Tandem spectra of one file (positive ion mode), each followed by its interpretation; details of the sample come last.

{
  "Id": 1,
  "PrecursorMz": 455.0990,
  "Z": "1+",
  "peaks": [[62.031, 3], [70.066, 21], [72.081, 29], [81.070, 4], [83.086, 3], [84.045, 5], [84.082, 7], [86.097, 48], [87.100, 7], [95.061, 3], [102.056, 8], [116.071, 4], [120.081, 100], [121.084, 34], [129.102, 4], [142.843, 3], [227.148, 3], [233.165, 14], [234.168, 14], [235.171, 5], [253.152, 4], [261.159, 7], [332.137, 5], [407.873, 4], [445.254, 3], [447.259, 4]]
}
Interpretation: Fragments with one fitting formula: 120.081 C8H10N+, 102.056 C4H8NO2+, 86.097 C5H12N+, 84.082 C5H10N+, 72.081 C4H10N+, 70.066 C4H8N+. Often a marker: 120.081 (phenylalanine immonium), 86.097 (leucine or isoleucine immonium), 70.066 (proline immonium); isomers are possible. RT = 2.9 min

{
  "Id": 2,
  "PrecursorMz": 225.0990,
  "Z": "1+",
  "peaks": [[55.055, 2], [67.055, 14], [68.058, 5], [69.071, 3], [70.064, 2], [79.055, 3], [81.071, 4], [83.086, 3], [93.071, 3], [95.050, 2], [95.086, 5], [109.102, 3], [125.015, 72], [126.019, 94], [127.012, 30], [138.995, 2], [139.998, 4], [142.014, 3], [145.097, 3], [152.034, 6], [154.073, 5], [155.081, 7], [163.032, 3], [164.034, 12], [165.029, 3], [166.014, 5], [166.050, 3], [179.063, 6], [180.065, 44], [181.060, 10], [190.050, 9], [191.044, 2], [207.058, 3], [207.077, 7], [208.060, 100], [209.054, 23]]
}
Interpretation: Fragments with one fitting formula: 126.019 C5H4NO3+, 67.055 C5H7+. RT = 3.0 min

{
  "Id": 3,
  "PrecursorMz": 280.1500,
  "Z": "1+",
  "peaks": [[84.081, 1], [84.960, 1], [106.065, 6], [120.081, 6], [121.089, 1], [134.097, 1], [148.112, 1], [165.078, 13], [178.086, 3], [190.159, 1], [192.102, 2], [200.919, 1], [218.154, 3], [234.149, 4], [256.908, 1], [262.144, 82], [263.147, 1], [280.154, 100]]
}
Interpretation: Reads as inorganic or metal-containing ion. A better scan would help confirm this. RT = 3.0 min

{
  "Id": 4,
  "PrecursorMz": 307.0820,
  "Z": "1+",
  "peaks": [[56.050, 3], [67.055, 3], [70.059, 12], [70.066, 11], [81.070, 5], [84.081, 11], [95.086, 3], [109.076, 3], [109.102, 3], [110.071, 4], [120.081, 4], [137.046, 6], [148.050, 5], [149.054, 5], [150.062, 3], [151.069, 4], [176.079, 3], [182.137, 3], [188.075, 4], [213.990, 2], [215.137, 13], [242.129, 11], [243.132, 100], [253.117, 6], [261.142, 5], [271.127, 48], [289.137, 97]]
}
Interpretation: Fragments with one fitting formula: 84.081 C5H10N+, 70.066 C4H8N+. RT = 3.1 min

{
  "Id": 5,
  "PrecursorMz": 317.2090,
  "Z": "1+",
  "peaks": [[55.055, 23, "C4H7+"], [67.055, 30, "C5H7+"], [68.050, 8, "C4H6N+"], [69.034, 9, "C4H5O+"], [70.066, 26, "C4H8N+"], [79.055, 11, "C6H7+"], [81.034, 36, "C5H5O+"], [81.070, 8, "C6H9+"], [82.066, 24, "C5H8N+"], [83.050, 9, "C5H7O+"], [83.086, 9, "C6H11+"], [84.045, 28, "C4H6NO+"], [84.081, 67, "C5H10N+"], [88.040, 7, "C3H6NO2+"], [91.055, 56, "C7H7+"], [93.070, 23, "C7H9+"], [95.049, 9, "C6H7O+"], [95.086, 8, "C7H11+"], [97.029, 47, "C5H5O2+"], [105.070, 11, "C8H9+"], [108.081, 23, "C7H10N+"], [110.072, 7], [114.055, 34, "C5H8NO2+"], [128.071, 100, "C6H10NO2+"], [129.066, 9, "C5H9N2O2+"], [130.050, 28, "C5H8NO3+"], [130.086, 9, "C6H12NO2+"], [158.097, 11, "C11H12N+"], [197.117, 28, "C11H17O3+"], [209.117, 24, "C12H17O3+"], [253.191, 8, "C14H25N2O2+ (CH2O2 + H2O lost)"], [263.128, 19], [271.145, 8], [281.138, 19], [281.860, 11], [317.209, 12, "C15H29N2O5+ precursor"]]
}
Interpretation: Tentative composition C15H29N2O5+. RT = 3.1 min

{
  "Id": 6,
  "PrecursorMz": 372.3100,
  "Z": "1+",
  "peaks": [[55.055, 5, "C4H7+"], [56.050, 3], [56.966, 4], [60.056, 4], [70.066, 38, "C4H8N+"], [72.081, 36, "C4H10N+"], [74.097, 13, "C4H12N+"], [84.045, 14, "C4H6NO+"], [84.081, 4], [86.097, 20, "C5H12N+"], [91.055, 4, "C7H7+"], [102.055, 6, "C4H8NO2+"], [103.039, 4], [103.055, 5, "C8H7+"], [112.087, 5], [115.051, 3], [115.087, 3], [116.071, 7, "C5H10NO2+"], [120.081, 49, "C8H10N+"], [121.084, 3], [127.050, 4], [129.102, 6], [140.068, 100], [158.013, 3], [158.092, 5], [175.119, 10], [212.087, 5], [236.099, 5], [268.096, 3], [315.148, 28], [322.123, 10], [336.121, 6], [342.143, 4], [346.155, 15], [353.826, 10], [366.827, 4]]
}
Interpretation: Tentative composition C21H42NO4+. A better scan would help confirm this. RT = 3.1 min

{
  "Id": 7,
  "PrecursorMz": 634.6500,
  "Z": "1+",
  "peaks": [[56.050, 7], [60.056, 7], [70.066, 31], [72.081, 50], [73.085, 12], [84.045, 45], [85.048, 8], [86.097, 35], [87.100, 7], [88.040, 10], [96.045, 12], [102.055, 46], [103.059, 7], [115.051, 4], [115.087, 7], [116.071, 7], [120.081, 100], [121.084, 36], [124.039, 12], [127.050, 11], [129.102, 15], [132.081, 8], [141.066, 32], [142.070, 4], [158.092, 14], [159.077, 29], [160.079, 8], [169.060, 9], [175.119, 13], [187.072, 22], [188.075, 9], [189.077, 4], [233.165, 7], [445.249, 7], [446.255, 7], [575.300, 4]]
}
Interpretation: Ranked ion formulas (unconfirmed): C42H84NO2+ 0.52. If C42H84NO2+: main product ions: 120.081 C8H10N+, 116.071 C5H10NO2+, 102.055 C4H8NO2+, 96.045 C5H6NO+, 88.040 C3H6NO2+, 86.097 C5H12N+, 84.045 C4H6NO+, 72.081 C4H10N+, 70.066 C4H8N+, 56.050 C3H6N+. RT = 3.2 min

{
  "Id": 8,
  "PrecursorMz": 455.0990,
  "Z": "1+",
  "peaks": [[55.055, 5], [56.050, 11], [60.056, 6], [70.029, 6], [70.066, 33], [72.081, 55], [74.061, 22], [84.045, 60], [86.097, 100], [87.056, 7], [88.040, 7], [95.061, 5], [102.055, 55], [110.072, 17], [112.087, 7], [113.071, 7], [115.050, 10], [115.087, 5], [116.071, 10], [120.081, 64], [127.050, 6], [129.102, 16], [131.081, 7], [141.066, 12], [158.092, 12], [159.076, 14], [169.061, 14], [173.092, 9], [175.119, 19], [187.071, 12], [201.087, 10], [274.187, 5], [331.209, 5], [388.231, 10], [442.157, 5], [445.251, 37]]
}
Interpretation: Fragments with one fitting formula: 120.081 C8H10N+, 116.071 C5H10NO2+, 115.087 C5H11N2O+, 102.055 C4H8NO2+, 88.040 C3H6NO2+, 87.056 C3H7N2O+, 86.097 C5H12N+, 84.045 C4H6NO+, 74.061 C3H8NO+, 72.081 C4H10N+, 70.066 C4H8N+, 70.029 C3H4NO+, 56.050 C3H6N+. Often a marker: 120.081 (phenylalanine immonium), 86.097 (leucine or isoleucine immonium), 84.045 (glutamate or glutamine fragment); isomers are possible. RT = 3.2 min

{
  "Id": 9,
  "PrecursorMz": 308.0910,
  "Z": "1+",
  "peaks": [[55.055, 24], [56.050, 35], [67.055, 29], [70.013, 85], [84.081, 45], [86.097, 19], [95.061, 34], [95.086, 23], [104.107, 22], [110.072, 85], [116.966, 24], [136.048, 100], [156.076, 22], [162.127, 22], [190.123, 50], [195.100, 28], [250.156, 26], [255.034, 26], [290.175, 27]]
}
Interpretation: Tentative composition C17H11N5Na+. A better scan would help confirm this. RT = 3.2 min

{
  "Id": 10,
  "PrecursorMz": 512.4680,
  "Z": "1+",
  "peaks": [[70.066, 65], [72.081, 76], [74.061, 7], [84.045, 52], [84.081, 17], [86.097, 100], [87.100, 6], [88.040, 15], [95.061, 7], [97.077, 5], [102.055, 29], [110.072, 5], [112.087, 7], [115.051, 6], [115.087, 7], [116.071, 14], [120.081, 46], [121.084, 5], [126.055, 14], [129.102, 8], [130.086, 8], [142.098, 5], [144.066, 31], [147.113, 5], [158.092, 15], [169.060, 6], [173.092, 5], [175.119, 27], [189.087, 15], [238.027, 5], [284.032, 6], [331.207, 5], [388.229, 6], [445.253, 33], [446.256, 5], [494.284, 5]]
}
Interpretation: Fragments with one fitting formula: 120.081 C8H10N+, 116.071 C5H10NO2+, 115.087 C5H11N2O+, 102.055 C4H8NO2+, 95.061 C5H7N2+, 88.040 C3H6NO2+, 86.097 C5H12N+, 84.081 C5H10N+, 84.045 C4H6NO+, 74.061 C3H8NO+, 72.081 C4H10N+, 70.066 C4H8N+. Often a marker: 120.081 (phenylalanine immonium), 86.097 (leucine or isoleucine immonium), 84.081 (lysine or pipecolate immonium); isomers are possible. Ranked ion formulas (unconfirmed): C31H62NO4+ 0.40. RT = 3.3 min

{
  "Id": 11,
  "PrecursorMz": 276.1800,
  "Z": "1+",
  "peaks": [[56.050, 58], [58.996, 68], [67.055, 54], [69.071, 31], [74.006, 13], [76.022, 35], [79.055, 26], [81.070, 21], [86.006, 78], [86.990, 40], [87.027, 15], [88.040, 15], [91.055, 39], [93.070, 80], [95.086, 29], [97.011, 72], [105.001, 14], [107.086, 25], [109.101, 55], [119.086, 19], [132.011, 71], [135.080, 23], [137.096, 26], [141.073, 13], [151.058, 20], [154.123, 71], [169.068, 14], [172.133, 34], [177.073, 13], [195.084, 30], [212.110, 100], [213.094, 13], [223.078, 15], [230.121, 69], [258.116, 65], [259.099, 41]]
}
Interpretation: Composition C13H26NO5+; not identified further. A better scan would help confirm this. RT = 3.3 min

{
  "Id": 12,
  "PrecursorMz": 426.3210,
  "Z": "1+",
  "peaks": [[55.055, 12, "C4H7+"], [56.050, 10], [70.066, 45], [81.071, 12, "C6H9+"], [84.044, 11], [84.081, 55], [86.097, 13], [91.055, 10, "C7H7+"], [93.070, 13, "C7H9+"], [94.065, 13], [95.060, 23], [104.107, 32], [105.070, 10, "C8H9+"], [107.049, 12, "C7H7O+"], [110.071, 100], [119.049, 12, "C8H7O+"], [120.081, 10], [123.044, 58, "C7H7O2+"], [136.075, 68], [140.068, 44], [146.060, 19], [147.043, 15, "C9H7O2+"], [156.077, 17], [165.054, 35, "C9H9O3+"], [184.074, 16], [184.133, 10, "C10H18NO2+"], [214.952, 10], [302.174, 37], [306.928, 10], [320.186, 20], [344.185, 19], [348.177, 22], [362.197, 21], [367.225, 10], [380.206, 37], [380.252, 17]]
}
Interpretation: Tentative composition C24H44NO5+. This spectrum alone may not be enough to confirm it. RT = 3.3 min

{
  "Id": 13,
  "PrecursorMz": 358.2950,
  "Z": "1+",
  "peaks": [[55.055, 8, "C4H7+"], [67.055, 19, "C5H7+"], [68.050, 8, "C4H6N+"], [69.070, 11, "C5H9+"], [70.066, 9, "C4H8N+"], [79.055, 20, "C6H7+"], [81.034, 20, "C5H5O+"], [81.070, 34, "C6H9+"], [84.045, 20, "C4H6NO+"], [84.081, 26, "C5H10N+"], [85.029, 9, "C4H5O2+"], [86.060, 22, "C4H8NO+"], [86.097, 8, "C5H12N+"], [88.040, 12, "C3H6NO2+"], [91.054, 17, "C7H7+"], [93.070, 18, "C7H9+"], [95.050, 11, "C6H7O+"], [95.086, 11, "C7H11+"], [104.062, 43], [105.034, 18, "C7H5O+"], [105.070, 26, "C8H9+"], [107.049, 9, "C7H7O+"], [107.086, 9, "C8H11+"], [110.071, 42], [120.081, 33, "C8H10N+"], [121.101, 8, "C9H13+"], [132.066, 45, "C5H10NO3+"], [145.101, 8, "C11H13+"], [156.077, 11], [163.112, 9, "C11H15O+"], [173.096, 12, "C12H13O+"], [264.062, 8], [285.084, 9], [316.170, 24], [340.176, 100], [349.186, 21]]
}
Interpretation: Tentative composition C20H40NO4+. A better scan would help confirm this. RT = 3.5 min

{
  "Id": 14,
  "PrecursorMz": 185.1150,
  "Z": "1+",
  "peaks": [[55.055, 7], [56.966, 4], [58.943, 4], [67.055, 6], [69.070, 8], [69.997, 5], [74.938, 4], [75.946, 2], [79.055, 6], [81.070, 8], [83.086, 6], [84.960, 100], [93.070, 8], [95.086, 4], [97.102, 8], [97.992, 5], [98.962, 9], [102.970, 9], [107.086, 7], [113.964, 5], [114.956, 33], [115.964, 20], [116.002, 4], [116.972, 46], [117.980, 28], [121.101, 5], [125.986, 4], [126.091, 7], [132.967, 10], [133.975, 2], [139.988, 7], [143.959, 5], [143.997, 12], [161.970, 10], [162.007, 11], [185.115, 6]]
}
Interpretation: Reads as inorganic or metal-containing ion. A better scan would help confirm this. RT = 3.5 min

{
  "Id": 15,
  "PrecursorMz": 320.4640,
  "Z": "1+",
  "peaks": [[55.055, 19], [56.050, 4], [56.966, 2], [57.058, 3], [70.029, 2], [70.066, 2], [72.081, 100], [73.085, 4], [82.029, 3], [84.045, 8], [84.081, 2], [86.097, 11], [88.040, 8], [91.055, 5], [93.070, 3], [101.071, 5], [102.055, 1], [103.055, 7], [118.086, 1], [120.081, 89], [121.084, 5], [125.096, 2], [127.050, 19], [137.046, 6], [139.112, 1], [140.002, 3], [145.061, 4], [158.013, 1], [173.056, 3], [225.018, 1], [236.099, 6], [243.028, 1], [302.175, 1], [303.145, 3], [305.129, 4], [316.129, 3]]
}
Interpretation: Fragments with one fitting formula: 120.081 C8H10N+, 103.055 C8H7+, 88.040 C3H6NO2+, 86.097 C5H12N+, 84.045 C4H6NO+, 72.081 C4H10N+, 55.055 C4H7+. Often a marker: 120.081 (phenylalanine immonium); isomers are possible. RT = 3.5 min

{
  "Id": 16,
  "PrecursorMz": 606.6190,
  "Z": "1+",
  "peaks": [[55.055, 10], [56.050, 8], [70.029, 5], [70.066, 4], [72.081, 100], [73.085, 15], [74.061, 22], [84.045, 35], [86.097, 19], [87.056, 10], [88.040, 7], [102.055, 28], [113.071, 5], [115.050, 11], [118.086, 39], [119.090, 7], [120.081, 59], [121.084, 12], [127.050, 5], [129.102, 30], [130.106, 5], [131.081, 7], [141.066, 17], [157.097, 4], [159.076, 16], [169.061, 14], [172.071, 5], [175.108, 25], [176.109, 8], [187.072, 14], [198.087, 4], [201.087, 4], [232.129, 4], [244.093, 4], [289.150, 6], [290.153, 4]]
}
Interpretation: Ranked ion formulas (unconfirmed): C40H80NO2+ 0.58. If C40H80NO2+: peaks explained: 120.081 C8H10N+, 118.086 C5H12NO2+, 102.055 C4H8NO2+, 88.040 C3H6NO2+, 86.097 C5H12N+, 84.045 C4H6NO+, 74.061 C3H8NO+, 72.081 C4H10N+, 70.066 C4H8N+, 70.029 C3H4NO+, 56.050 C3H6N+, 55.055 C4H7+. RT = 3.6 min

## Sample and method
Organism or sample type: Papio
Instrument: Q Exactive
Preparation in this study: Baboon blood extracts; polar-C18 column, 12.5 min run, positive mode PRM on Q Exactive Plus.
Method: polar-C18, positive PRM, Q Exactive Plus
Material: blood
Title: Massive UTEP BB Pos PRM 04192019
Accession: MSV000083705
